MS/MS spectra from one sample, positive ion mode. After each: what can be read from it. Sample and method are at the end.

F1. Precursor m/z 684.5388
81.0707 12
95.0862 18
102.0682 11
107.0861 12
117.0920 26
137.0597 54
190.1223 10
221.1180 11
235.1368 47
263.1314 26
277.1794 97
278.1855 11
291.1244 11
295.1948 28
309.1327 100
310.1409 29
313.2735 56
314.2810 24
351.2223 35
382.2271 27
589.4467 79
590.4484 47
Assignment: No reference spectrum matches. No confident formula. By mass alone: 117.0920 C6H13O2+, 107.0861 C8H11+, 95.0862 C7H11+, 81.0707 C6H9+. RT = 6.3 min

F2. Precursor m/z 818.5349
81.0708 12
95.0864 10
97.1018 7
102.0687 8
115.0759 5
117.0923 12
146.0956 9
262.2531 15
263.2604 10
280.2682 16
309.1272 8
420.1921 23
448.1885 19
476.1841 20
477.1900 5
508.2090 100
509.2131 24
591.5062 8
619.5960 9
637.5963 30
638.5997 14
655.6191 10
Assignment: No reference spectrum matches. No confident formula. By mass alone: 115.0759 C6H11O2+, 97.1018 C7H13+, 95.0864 C7H11+, 81.0708 C6H9+. RT = 6.4 min

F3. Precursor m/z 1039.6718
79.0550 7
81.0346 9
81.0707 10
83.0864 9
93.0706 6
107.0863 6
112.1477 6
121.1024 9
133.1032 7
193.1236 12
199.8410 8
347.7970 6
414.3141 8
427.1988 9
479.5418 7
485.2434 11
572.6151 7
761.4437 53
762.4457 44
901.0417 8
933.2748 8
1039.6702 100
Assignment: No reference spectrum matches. No confident formula. By mass alone: 107.0863 C8H11+, 93.0706 C7H9+, 83.0864 C6H11+, 81.0707 C6H9+, 81.0346 C5H5O+, 79.0550 C6H7+. RT = 6.5 min

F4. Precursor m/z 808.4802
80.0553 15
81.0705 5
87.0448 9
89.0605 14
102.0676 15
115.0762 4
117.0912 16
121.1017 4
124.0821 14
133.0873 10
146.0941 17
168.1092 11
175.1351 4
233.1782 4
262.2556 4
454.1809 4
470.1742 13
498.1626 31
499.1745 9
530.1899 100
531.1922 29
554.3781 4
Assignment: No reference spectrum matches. No confident formula. By mass alone: 89.0605 C4H9O2+, 87.0448 C4H7O2+, 81.0705 C6H9+. RT = 6.7 min

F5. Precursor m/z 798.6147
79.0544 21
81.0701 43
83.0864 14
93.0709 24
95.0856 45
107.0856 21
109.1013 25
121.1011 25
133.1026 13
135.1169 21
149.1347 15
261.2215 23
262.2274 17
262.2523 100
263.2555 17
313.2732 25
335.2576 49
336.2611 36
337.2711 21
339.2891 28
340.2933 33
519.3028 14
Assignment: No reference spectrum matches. No confident formula. By mass alone: 135.1169 C10H15+, 121.1011 C9H13+, 109.1013 C8H13+, 107.0856 C8H11+, 95.0856 C7H11+, 93.0709 C7H9+, 83.0864 C6H11+, 81.0701 C6H9+, 79.0544 C6H7+. RT = 6.8 min

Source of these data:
Organism: Zea mays with Bacillus subtilis
MS platform: Q-Exactive
Preparation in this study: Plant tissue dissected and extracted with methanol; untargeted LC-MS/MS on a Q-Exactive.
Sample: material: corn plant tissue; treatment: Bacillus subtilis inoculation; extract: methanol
Study: Corn-Bacillus Interaction V
Tags: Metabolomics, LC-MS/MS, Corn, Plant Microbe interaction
